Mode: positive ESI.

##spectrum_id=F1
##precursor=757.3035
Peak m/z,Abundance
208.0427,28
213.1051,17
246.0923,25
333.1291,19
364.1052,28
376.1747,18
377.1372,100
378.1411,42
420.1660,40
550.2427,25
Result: No confident formula. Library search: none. RT = 2.5 min

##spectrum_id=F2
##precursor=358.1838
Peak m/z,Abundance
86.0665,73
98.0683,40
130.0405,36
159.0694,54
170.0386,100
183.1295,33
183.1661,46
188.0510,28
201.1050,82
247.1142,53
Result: No confident formula. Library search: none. RT = 2.7 min

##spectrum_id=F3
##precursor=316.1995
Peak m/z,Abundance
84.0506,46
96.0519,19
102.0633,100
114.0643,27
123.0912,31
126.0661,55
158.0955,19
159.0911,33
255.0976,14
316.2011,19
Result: Small ions: 159.0911 C10H11N2+, 126.0661 C5H8N3O+, 123.0912 C7H11N2+. Often a marker: 159.0911 (tryptophan immonium); isomers are possible. No confident formula. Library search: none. RT = 2.3 min

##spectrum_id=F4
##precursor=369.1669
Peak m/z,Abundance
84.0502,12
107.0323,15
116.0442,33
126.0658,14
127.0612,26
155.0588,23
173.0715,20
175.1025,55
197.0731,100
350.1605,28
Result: Small ions: 126.0658 C5H8N3O+. No confident formula. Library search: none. RT = 1.6 min

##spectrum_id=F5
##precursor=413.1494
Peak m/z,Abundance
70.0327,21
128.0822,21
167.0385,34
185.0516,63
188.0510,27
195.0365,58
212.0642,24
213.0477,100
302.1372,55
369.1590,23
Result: Losses from the precursor: CO2 to 369.1590. Ranked ion formulas (unconfirmed): C17H25N4O6S+, score 0.10. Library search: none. RT = 3.0 min

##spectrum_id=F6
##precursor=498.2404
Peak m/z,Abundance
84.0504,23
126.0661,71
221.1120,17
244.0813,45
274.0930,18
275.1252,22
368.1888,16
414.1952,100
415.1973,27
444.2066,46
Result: Losses from the precursor: 3 H2O to 444.2066. Small ions: 126.0661 C5H8N3O+. No confident formula. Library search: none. RT = 1.7 min

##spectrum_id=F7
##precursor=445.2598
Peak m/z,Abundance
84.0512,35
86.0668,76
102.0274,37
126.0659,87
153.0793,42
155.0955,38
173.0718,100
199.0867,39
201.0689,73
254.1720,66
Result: Small ions: 126.0659 C5H8N3O+. No confident formula. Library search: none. RT = 2.7 min

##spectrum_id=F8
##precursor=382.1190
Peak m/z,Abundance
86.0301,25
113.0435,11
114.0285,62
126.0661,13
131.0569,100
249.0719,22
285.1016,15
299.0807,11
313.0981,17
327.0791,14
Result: Small ions: 126.0661 C5H8N3O+. No confident formula. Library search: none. RT = 2.2 min

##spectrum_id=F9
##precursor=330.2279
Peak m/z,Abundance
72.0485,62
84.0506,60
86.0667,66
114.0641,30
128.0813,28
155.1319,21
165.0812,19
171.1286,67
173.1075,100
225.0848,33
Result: Small ions: 173.1075 C11H13N2+, 128.0813 C5H10N3O+. No confident formula. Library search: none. RT = 2.6 min

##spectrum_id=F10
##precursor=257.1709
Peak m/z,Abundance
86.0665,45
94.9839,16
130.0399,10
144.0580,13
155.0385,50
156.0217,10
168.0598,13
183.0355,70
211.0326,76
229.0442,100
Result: No confident formula. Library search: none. RT = 2.9 min

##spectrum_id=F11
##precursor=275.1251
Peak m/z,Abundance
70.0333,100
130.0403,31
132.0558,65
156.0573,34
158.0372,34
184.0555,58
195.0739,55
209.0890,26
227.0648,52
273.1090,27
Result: No confident formula. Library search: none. RT = 2.4 min

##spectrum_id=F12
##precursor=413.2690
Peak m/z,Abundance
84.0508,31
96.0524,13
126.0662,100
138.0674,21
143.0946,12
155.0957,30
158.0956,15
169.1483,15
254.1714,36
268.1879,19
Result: Small ions: 158.0956 C11H12N+. No confident formula. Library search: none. RT = 2.7 min

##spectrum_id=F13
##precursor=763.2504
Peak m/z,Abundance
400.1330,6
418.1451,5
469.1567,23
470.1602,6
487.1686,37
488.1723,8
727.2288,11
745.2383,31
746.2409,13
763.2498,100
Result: Losses from the precursor: H2O to 745.2383, 2 H2O to 727.2288. No confident formula. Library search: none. RT = 1.5 min

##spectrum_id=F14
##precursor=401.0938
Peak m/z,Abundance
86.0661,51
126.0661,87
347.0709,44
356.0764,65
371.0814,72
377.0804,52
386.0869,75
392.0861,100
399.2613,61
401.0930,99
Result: Losses from the precursor: CH2O to 371.0814. Small ions: 126.0661 C5H8N3O+. No confident formula. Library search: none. RT = 1.9 min

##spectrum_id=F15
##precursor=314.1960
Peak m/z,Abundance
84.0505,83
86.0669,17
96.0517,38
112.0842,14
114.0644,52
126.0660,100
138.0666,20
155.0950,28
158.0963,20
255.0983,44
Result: Small ions: 126.0660 C5H8N3O+. No confident formula. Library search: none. RT = 2.4 min

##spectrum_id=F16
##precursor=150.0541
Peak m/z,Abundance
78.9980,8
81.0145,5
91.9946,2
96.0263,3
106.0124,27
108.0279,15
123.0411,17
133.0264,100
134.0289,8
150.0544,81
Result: Best ion formula, uncertain: C8H8NO2+. RT = 2.8 min

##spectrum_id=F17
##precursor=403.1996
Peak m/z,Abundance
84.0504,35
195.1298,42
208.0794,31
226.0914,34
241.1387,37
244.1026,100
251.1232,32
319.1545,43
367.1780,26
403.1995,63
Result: Losses from the precursor: 2 H2O to 367.1780. No confident formula. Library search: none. RT = 2.6 min

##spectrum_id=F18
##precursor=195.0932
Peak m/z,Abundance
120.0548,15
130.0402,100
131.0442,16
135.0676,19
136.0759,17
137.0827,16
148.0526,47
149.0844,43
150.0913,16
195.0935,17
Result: No confident formula. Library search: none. RT = 2.8 min

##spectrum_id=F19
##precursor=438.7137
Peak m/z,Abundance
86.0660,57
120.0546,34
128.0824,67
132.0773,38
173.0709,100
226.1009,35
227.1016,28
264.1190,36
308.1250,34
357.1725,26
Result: No confident formula. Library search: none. RT = 3.0 min

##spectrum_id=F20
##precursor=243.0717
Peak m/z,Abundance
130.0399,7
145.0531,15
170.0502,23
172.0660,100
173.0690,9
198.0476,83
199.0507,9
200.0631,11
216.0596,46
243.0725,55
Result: Losses from the precursor: HCN to 216.0596. Small ions: 130.0399 C7H4N3+. No confident formula. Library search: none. RT = 3.0 min

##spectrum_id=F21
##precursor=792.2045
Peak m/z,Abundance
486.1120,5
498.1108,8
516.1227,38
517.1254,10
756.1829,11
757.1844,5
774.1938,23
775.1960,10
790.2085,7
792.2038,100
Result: Losses from the precursor: H2O to 774.1938, 2 H2O to 756.1829. No confident formula. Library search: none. RT = 2.3 min

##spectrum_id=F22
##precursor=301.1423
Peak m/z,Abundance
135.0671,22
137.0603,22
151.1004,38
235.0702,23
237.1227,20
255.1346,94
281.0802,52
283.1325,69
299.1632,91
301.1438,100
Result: Small ions: 137.0603 C8H9O2+. No confident formula. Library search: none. RT = 3.0 min

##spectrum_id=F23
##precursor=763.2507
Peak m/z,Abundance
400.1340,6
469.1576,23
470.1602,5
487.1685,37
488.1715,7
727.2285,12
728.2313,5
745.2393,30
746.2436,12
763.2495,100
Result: Losses from the precursor: H2O to 745.2393, 2 H2O to 727.2285. No confident formula. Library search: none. RT = 2.1 min

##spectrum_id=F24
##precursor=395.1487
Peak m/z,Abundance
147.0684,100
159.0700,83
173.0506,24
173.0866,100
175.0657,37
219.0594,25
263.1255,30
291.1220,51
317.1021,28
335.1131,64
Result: Losses from the precursor: C6H6 to 317.1021. No confident formula. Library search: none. RT = 2.8 min

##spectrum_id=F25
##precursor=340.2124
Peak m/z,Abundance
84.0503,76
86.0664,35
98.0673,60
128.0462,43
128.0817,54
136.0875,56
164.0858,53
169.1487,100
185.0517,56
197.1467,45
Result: Small ions: 128.0817 C5H10N3O+. No confident formula. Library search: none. RT = 3.0 min

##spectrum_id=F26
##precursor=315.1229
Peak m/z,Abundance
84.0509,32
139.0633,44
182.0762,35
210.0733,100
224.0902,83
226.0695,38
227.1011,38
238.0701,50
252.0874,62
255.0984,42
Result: No confident formula. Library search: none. RT = 2.1 min

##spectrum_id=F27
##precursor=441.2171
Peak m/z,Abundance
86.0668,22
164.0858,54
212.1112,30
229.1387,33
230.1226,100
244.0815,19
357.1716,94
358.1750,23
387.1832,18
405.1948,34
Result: Losses from the precursor: 2 H2O to 405.1948, 3 H2O to 387.1832. No confident formula. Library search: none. RT = 2.6 min

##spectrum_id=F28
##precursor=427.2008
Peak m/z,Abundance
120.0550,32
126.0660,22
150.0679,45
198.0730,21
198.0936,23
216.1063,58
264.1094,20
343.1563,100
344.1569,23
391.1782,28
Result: Losses from the precursor: 2 H2O to 391.1782. Small ions: 126.0660 C5H8N3O+, 120.0550 C6H6N3+. No confident formula. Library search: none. RT = 1.8 min

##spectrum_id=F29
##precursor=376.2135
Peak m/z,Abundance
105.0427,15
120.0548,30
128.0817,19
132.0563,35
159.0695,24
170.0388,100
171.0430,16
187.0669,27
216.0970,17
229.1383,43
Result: Small ions: 128.0817 C5H10N3O+, 120.0548 C6H6N3+. No confident formula. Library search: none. RT = 3.0 min

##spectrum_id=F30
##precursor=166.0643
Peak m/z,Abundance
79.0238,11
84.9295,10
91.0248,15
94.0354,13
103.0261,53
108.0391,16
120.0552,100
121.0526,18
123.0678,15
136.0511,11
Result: No confident formula. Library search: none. RT = 1.8 min

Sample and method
Organism or sample type: Amycolatopsis sp. AA4
MS platform: impact HD
Genome: CP024894
Strain: AA4
Medium: ISP2 agar
Extract: 50% methanol in water
Method: C18 reversed phase, positive ESI, Q-TOF (impact HD)
Time: 4 days
Project: Amycolatopsis sp AA4 - small dataset
MassIVE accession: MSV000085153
